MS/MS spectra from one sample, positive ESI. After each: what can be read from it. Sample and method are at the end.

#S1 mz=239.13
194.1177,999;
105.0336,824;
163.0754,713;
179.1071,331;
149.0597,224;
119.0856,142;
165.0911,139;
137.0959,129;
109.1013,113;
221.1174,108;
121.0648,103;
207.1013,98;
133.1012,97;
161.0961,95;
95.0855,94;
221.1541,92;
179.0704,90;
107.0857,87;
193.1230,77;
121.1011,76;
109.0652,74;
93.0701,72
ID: Fragments with one fitting formula: 133.1012 C10H13+, 121.1011 C9H13+, 119.0856 C9H11+, 109.1013 C8H13+, 109.0652 C7H9O+, 107.0857 C8H11+, 95.0855 C7H11+, 93.0701 C7H9+. Formula: undetermined. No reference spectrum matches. Eluted at 7.6 min.

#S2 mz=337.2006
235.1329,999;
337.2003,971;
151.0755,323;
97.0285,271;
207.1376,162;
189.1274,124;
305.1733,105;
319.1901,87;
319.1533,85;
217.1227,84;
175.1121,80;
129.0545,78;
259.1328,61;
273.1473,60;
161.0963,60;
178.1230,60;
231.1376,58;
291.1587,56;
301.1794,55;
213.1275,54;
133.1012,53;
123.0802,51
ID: Fragments with one fitting formula: 133.1012 C10H13+, 129.0545 C6H9O3+, 97.0285 C5H5O2+. Formula: undetermined. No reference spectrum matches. Eluted at 7.5 min.

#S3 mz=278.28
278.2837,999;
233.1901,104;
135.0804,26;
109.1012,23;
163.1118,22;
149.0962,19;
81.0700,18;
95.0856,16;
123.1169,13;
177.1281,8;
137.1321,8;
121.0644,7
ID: Formula: undetermined. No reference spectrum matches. Eluted at 8.6 min.

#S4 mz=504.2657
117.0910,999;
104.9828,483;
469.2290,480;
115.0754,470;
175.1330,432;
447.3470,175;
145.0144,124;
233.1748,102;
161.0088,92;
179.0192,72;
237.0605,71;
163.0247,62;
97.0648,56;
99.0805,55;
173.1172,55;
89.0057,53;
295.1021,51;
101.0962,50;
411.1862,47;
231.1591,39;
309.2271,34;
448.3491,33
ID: Fragments with one fitting formula: 117.0910 C6H13O2+, 115.0754 C6H11O2+, 99.0805 C6H11O+, 97.0648 C6H9O+. Formula: undetermined. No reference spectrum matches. Eluted at 8.3 min.

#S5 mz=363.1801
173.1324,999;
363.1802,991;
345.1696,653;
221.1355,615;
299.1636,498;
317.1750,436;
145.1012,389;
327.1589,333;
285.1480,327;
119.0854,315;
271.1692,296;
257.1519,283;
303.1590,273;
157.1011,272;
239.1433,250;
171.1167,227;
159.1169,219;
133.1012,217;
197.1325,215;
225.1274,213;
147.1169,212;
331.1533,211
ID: Fragments with one fitting formula: 173.1324 C13H17+, 171.1167 C13H15+, 159.1169 C12H15+, 157.1011 C12H13+, 147.1169 C11H15+, 145.1012 C11H13+, 133.1012 C10H13+, 119.0854 C9H11+. Formula: undetermined. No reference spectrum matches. Eluted at 7.5 min.

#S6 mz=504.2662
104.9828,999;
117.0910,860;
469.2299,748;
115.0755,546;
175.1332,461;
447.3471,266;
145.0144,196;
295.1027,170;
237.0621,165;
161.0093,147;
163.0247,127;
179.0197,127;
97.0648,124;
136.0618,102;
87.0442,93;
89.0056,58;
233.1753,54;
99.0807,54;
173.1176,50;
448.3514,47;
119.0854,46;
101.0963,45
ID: Fragments with one fitting formula: 173.1176 C9H17O3+, 136.0618 C5H6N5+, 117.0910 C6H13O2+, 115.0755 C6H11O2+, 99.0807 C6H11O+, 97.0648 C6H9O+, 87.0442 C4H7O2+. Formula: undetermined. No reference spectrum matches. Eluted at 8.1 min.

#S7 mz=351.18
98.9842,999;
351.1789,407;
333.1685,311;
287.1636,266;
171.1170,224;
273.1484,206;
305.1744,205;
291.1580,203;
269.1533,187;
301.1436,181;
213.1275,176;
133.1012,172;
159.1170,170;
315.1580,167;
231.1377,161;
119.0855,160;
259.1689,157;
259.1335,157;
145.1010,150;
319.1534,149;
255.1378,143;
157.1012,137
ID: Fragments with one fitting formula: 171.1170 C13H15+, 159.1170 C12H15+, 157.1012 C12H13+, 145.1010 C11H13+, 133.1012 C10H13+, 119.0855 C9H11+. Formula: undetermined. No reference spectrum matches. Eluted at 7.7 min.

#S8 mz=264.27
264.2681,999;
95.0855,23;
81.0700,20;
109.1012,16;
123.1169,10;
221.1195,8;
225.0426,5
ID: Fragments with one fitting formula: 123.1169 C9H15+, 109.1012 C8H13+, 95.0855 C7H11+, 81.0700 C6H9+. Formula: undetermined. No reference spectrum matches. Eluted at 8.4 min.

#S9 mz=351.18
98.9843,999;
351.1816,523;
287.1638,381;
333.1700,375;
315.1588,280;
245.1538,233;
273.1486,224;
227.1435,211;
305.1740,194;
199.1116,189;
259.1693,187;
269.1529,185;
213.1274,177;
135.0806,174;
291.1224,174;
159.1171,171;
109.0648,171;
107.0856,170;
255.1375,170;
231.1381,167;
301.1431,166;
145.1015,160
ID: Fragments with one fitting formula: 159.1171 C12H15+, 145.1015 C11H13+, 135.0806 C9H11O+, 109.0648 C7H9O+, 107.0856 C8H11+. Formula: undetermined. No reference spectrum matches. Eluted at 7.5 min.

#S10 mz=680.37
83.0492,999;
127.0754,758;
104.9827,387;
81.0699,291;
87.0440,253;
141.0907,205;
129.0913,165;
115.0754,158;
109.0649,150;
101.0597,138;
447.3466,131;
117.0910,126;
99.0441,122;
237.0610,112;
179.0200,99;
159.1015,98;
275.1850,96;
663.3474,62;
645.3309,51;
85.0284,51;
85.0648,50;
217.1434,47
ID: Fragments with one fitting formula: 159.1015 C8H15O3+, 129.0913 C7H13O2+, 127.0754 C7H11O2+, 117.0910 C6H13O2+, 115.0754 C6H11O2+, 109.0649 C7H9O+, 101.0597 C5H9O2+, 99.0441 C5H7O2+, 87.0440 C4H7O2+, 85.0648 C5H9O+, 85.0284 C4H5O2+, 83.0492 C5H7O+, 81.0699 C6H9+. Formula: undetermined. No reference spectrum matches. Eluted at 7.9 min.

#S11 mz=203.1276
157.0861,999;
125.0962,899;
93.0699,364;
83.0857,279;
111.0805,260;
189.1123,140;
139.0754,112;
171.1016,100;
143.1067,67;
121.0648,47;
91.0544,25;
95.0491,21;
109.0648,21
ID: Fragments with one fitting formula: 171.1016 C9H15O3+, 157.0861 C8H13O3+, 143.1067 C8H15O2+, 125.0962 C8H13O+, 111.0805 C7H11O+, 83.0857 C6H11+. Formula: undetermined. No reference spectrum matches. Eluted at 8.1 min.

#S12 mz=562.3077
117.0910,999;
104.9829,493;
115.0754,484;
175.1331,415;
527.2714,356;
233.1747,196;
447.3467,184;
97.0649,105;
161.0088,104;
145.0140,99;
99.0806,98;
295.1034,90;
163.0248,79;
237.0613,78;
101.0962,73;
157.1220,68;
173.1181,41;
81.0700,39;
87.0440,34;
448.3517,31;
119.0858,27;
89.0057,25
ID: Fragments with one fitting formula: 145.0140 C5H5O5+, 117.0910 C6H13O2+, 115.0754 C6H11O2+, 101.0962 C6H13O+, 99.0806 C6H11O+, 97.0649 C6H9O+. Formula: undetermined. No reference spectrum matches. Eluted at 9.2 min.

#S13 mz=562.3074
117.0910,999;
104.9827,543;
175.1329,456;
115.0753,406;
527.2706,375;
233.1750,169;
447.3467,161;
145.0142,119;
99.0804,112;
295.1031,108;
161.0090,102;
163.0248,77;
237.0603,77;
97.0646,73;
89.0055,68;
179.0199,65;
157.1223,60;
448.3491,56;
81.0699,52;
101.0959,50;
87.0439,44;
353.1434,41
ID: Fragments with one fitting formula: 157.1223 C9H17O2+, 117.0910 C6H13O2+, 115.0753 C6H11O2+, 101.0959 C6H13O+, 99.0804 C6H11O+, 81.0699 C6H9+. Formula: undetermined. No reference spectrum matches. Eluted at 9.1 min.

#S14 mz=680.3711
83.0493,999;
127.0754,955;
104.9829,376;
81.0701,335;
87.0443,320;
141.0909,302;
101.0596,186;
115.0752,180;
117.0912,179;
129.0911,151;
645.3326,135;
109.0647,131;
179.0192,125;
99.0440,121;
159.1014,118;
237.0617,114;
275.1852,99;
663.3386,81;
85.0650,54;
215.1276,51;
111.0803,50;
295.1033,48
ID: Fragments with one fitting formula: 129.0911 C7H13O2+, 127.0754 C7H11O2+, 117.0912 C6H13O2+, 109.0647 C7H9O+, 101.0596 C5H9O2+, 99.0440 C5H7O2+, 87.0443 C4H7O2+, 85.0650 C5H9O+, 83.0493 C5H7O+, 81.0701 C6H9+. Formula: undetermined. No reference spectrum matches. Eluted at 8.1 min.

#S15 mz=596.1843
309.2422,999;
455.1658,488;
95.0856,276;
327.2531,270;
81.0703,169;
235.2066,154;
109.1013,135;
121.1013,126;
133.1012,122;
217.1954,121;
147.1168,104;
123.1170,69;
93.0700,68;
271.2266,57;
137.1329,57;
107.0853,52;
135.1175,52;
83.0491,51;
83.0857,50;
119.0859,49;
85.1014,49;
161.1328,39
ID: Fragments with one fitting formula: 147.1168 C11H15+, 137.1329 C10H17+, 135.1175 C10H15+, 133.1012 C10H13+, 123.1170 C9H15+, 121.1013 C9H13+, 109.1013 C8H13+, 107.0853 C8H11+, 95.0856 C7H11+, 93.0700 C7H9+, 83.0491 C5H7O+, 81.0703 C6H9+. Formula: undetermined. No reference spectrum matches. Eluted at 9.0 min.

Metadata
Source given for the study: environmental samples
Mass spectrometer: Q Exactive
Preparation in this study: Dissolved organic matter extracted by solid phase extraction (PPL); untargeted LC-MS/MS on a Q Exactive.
Run details: extract: solid phase extraction PPL; material: coral reef dissolved organic matter (PPL extract); setting: coral reef incubation experiment
Study: Coral reef DOM - REACTOME Hawaii 2017
